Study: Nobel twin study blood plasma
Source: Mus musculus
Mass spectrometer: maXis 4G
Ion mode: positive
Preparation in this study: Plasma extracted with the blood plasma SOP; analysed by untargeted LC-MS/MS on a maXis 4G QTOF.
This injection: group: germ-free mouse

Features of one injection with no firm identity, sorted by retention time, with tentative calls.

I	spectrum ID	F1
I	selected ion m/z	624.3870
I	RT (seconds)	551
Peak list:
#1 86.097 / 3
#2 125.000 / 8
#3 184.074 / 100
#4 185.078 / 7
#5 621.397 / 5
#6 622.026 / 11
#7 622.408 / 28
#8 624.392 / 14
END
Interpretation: A weak lead: PC 22:1;O2, C30H58NO10P, [M+H]+. Confidence 0.66.
Assigned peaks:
  125.000: C2H6O4P+
  184.074: C5H15NO4P+
  624.392: C30H59NO10P+ precursor

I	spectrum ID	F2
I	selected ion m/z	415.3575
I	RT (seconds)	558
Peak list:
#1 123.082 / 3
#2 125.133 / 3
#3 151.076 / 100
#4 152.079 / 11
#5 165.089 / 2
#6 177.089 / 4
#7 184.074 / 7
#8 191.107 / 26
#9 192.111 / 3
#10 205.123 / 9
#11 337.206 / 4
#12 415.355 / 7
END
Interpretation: Tentative composition C28H47O2+. Confidence 0.87.
Assigned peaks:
  151.076: C9H11O2+
  191.107: C12H15O2+
  205.123: C13H17O2+
  415.355: C28H47O2+ precursor
Candidates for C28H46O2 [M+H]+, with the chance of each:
  CC(C)=CCCC(C)CCCC(C)CCCC1(C)CCc2cc(O)c(C)c(C)c2O1 (0.28)
  CC(C)=CCCC(C)CCCC(C)CCCC1(C)CCc2c(C)c(O)cc(C)c2O1 (0.13)
  none of these (0.59)

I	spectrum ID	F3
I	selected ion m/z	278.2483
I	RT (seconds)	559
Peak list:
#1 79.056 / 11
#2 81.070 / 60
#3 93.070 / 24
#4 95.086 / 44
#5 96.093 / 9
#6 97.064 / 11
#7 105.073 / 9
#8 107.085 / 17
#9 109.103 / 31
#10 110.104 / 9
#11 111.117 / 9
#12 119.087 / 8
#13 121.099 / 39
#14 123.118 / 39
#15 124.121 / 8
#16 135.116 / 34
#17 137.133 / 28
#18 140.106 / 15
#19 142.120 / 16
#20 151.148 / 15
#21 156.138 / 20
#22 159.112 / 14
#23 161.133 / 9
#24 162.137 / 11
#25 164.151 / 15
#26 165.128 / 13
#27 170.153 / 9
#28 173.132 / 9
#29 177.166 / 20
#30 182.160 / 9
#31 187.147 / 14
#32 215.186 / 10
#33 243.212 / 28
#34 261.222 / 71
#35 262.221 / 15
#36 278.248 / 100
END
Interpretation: A weak lead: FA 18:3 amide, C18H31NO, [M+H]+. This scan alone may not settle the call. Confidence 0.60.
Assigned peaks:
  79.056: C6H7+
  81.070: C6H9+
  93.070: C7H9+
  95.086: C7H11+
  97.064: C6H9O+
  107.085: C8H11+
  111.117: C8H15+
  123.118: C9H15+
  137.133: C10H17+
  151.148: C11H19+
  161.133: C12H17+
  165.128: C11H17O+
  243.212: C18H27+
  261.222: C18H29O+
  278.248: C18H32NO+ precursor

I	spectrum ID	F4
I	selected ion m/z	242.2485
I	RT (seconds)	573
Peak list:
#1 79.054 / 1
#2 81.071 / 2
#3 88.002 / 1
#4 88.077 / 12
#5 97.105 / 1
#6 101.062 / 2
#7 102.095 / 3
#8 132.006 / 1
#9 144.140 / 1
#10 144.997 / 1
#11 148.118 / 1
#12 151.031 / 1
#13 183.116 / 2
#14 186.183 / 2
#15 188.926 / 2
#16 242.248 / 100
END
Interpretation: Fragments with one fitting formula: 144.140 C8H18NO+.

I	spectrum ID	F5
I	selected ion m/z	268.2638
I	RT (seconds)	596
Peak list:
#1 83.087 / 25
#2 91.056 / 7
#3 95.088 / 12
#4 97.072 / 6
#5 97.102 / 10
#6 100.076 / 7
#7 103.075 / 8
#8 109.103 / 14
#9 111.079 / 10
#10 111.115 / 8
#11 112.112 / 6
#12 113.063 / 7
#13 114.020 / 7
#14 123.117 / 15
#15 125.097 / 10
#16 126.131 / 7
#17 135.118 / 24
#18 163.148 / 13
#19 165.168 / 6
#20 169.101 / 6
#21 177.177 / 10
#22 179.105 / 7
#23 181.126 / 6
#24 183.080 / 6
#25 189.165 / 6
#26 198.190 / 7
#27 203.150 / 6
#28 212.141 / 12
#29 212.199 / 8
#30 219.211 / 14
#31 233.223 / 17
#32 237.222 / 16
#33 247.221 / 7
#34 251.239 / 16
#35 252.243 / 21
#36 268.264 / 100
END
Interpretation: Tentative composition C17H34NO+.

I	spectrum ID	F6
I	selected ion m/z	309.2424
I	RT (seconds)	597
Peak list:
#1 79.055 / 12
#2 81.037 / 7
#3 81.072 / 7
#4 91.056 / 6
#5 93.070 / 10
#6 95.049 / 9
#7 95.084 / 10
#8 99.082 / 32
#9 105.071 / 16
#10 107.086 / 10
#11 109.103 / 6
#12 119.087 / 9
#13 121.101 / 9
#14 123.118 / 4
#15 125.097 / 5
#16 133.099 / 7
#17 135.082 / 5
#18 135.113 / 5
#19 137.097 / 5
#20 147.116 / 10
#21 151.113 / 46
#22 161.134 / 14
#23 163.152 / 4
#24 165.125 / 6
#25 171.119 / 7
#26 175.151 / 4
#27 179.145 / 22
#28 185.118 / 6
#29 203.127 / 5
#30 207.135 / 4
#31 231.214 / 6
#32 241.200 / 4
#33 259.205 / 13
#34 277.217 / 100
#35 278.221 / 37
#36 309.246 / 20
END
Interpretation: Likely the lipid FA 18:3;O methyl ester (C19H32O3, [M+H]+). Confidence 0.73.
Assigned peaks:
  79.055: C6H7+
  93.070: C7H9+
  95.049: C6H7O+
  105.071: C8H9+
  107.086: C8H11+
  109.103: C8H13+
  119.087: C9H11+
  121.101: C9H13+
  123.118: C9H15+
  125.097: C8H13O+
  135.082: C9H11O+
  137.097: C9H13O+
  151.113: C10H15O+
  161.134: C12H17+
  179.145: C12H19O+
  185.118: C10H17O3+
  277.217: C18H29O2+
  309.246: C19H33O3+ precursor

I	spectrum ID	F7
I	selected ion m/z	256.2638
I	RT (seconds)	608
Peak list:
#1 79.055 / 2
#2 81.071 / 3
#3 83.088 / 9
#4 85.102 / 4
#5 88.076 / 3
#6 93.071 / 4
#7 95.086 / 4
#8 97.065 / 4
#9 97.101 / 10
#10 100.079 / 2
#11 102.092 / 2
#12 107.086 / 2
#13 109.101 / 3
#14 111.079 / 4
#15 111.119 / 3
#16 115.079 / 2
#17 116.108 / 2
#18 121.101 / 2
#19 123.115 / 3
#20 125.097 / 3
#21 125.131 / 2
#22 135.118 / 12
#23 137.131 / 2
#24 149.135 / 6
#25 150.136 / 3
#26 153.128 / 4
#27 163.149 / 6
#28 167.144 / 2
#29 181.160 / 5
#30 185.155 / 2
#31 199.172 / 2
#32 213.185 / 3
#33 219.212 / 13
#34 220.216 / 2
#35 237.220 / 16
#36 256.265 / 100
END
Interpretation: The ion is C16H34NO+. Another ion of the same compound would help confirm this.

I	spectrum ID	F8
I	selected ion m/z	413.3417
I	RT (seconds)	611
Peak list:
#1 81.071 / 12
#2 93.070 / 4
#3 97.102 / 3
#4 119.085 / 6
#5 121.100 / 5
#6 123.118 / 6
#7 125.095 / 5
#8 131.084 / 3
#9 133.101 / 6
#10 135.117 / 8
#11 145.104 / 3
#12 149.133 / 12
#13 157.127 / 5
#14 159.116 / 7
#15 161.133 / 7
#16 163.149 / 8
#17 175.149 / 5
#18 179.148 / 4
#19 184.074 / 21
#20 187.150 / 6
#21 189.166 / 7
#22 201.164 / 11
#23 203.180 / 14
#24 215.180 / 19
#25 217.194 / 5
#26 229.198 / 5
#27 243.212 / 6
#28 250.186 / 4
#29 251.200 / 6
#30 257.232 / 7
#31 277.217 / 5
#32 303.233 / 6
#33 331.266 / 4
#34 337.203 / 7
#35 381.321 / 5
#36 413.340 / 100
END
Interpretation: Fragments with one fitting formula: 163.149 C12H19+, 161.133 C12H17+, 149.133 C11H17+, 135.117 C10H15+, 133.101 C10H13+, 123.118 C9H15+, 119.085 C9H11+, 97.102 C7H13+, 93.070 C7H9+, 81.071 C6H9+.

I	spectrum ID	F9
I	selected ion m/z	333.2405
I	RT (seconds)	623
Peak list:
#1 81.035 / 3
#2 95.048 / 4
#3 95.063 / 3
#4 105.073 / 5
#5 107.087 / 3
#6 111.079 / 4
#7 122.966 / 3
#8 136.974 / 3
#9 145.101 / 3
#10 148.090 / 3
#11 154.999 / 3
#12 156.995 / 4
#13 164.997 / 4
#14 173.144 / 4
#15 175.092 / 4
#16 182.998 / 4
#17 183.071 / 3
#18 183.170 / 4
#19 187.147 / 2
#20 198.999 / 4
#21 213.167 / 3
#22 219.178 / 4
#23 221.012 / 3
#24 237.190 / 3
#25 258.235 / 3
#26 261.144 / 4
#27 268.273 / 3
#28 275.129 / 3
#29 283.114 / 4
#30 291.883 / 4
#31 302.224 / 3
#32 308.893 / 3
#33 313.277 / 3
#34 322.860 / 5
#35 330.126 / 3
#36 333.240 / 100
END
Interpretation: The ion is C19H34NaO3+. Another ion of the same compound would help confirm this.

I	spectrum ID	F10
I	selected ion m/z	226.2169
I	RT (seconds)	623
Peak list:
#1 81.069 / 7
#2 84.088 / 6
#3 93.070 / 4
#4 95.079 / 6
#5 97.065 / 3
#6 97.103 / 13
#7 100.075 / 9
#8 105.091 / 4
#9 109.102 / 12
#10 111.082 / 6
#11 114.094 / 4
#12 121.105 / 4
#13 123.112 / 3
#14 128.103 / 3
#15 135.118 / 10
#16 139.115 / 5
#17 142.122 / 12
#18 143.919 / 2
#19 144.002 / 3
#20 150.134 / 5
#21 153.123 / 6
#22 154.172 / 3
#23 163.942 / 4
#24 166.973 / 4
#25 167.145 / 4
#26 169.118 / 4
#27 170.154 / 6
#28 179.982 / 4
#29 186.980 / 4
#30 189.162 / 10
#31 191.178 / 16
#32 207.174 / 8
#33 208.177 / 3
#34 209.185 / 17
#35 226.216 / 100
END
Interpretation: Neutral losses: C3H9N to 167.145. Fragments with one fitting formula: 167.145 C11H19O+, 109.102 C8H13+, 81.069 C6H9+.

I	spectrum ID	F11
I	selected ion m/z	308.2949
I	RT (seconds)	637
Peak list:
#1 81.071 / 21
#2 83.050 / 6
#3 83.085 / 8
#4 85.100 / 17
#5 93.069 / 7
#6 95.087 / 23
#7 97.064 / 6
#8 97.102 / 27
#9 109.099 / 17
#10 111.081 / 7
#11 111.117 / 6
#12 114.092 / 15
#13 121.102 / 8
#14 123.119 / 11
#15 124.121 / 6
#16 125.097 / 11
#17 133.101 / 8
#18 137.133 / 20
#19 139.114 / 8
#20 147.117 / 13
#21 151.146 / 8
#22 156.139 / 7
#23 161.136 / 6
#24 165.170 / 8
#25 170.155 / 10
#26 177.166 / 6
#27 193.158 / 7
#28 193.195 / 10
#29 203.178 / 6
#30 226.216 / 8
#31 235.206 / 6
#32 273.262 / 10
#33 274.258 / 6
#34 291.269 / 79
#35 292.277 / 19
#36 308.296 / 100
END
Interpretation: A weak lead: FA 20:2 amide, C20H37NO, [M+H]+. Confidence 0.68.
Assigned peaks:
  81.071: C6H9+
  83.050: C5H7O+
  83.085: C6H11+
  95.087: C7H11+
  97.064: C6H9O+
  97.102: C7H13+
  111.081: C7H11O+
  111.117: C8H15+
  114.092: C6H12NO+
  121.102: C9H13+
  125.097: C8H13O+
  137.133: C10H17+
  147.117: C11H15+
  156.139: C9H18NO+
  170.155: C10H20NO+
  291.269: C20H35O+
  308.296: C20H38NO+ precursor

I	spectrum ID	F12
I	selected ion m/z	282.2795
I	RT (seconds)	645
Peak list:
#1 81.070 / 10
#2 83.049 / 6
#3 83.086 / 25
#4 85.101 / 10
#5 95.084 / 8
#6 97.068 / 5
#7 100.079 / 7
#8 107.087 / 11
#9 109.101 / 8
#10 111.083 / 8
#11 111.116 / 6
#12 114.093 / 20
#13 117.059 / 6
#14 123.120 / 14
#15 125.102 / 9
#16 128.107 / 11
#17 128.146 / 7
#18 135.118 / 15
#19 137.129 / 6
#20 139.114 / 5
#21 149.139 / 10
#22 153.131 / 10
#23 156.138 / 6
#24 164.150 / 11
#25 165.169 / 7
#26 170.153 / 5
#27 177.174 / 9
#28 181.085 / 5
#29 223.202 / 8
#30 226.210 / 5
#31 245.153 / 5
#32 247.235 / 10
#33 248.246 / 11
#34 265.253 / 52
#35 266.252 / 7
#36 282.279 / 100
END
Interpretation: Tentative formulas, best first: C18H36NO+, score 0.81. The first would be C18H35NO as [M+H]+. Assuming C18H36NO+: main product ions: 265.253 C18H33O+, 156.138 C9H18NO+, 135.118 C10H15+, 128.107 C7H14NO+, 114.093 C6H12NO+, 109.101 C8H13+, 85.101 C6H13+, 83.086 C6H11+, 83.049 C5H7O+, 81.070 C6H9+.

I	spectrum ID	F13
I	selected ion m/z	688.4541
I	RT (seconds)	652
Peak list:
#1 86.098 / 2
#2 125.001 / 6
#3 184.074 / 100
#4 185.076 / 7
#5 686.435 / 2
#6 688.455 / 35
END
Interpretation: Tentative composition C36H67NO9P+. Confidence 0.88.
Assigned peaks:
  125.001: C2H6O4P+
  184.074: C5H15NO4P+
  688.455: C36H67NO9P+ precursor

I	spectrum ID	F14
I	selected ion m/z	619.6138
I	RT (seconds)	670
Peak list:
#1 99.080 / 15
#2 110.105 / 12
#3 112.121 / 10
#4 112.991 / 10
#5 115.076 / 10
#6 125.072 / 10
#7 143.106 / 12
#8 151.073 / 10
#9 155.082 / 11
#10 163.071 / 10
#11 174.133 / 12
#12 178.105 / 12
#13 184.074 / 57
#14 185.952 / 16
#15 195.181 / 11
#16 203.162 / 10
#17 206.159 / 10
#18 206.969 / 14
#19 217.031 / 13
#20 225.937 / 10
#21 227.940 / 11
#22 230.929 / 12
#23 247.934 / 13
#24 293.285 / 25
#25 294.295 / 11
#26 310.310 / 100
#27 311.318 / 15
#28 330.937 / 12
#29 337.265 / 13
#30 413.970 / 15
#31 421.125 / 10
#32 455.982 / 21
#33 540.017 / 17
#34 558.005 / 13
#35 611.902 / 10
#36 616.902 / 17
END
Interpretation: Possibly a dimer of the ion at 310.310. Fragments with one fitting formula: 125.072 C6H9N2O+, 115.076 C6H11O2+.

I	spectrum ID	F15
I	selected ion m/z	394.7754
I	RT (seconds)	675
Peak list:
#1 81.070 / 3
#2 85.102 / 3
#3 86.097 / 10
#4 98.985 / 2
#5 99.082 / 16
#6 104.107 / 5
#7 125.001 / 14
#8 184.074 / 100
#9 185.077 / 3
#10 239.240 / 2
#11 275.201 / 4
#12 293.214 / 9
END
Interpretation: Fragments with one fitting formula: 99.082 C6H11O+, 86.097 C5H12N+.

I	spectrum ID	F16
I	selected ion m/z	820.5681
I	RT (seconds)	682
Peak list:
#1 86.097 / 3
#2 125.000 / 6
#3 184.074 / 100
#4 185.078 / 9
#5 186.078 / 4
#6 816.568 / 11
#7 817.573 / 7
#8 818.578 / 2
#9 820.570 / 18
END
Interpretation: Tentative composition C43H83NO11P+. Confidence 0.63.
Assigned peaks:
  125.000: C2H6O4P+
  184.074: C5H15NO4P+
  820.570: C43H83NO11P+ precursor
